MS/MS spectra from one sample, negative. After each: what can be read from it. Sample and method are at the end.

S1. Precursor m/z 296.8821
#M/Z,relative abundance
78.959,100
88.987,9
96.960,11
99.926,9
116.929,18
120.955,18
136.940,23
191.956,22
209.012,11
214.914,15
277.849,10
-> Reads as inorganic or metal-containing ion. The spectrum may be mixed. Elutes at 0.5 min. Energy setting: 60.

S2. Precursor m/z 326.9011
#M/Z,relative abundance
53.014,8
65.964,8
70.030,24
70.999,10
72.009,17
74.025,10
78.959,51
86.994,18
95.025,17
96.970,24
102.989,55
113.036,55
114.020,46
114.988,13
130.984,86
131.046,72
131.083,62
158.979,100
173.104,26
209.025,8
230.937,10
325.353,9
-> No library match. No formula scored well. Fragments with one fitting formula: 114.020 C4H4NO3-, 113.036 C4H5N2O2-, 95.025 C4H3N2O-, 74.025 C2H4NO2-, 72.009 C2H2NO2-, 70.030 C3H4NO-. Elutes at 0.5 min. Energy setting: 60.

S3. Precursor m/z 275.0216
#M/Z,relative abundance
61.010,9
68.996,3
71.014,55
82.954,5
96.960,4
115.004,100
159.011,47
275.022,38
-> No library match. No formula scored well. Fragments with one fitting formula: 115.004 C4H3O4-, 71.014 C3H3O2-. Elutes at 0.5 min. Energy setting: 60.

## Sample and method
Organism: Quercus ilex
Mass spectrometer: Thermo Q Exactive Orbitrap
Study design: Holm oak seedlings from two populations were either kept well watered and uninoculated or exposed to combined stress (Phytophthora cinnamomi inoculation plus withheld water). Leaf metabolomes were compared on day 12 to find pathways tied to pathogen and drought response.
Material: leaf
Treatment: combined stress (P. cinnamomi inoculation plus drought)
Method: negative mode
Time: day 12
Sample: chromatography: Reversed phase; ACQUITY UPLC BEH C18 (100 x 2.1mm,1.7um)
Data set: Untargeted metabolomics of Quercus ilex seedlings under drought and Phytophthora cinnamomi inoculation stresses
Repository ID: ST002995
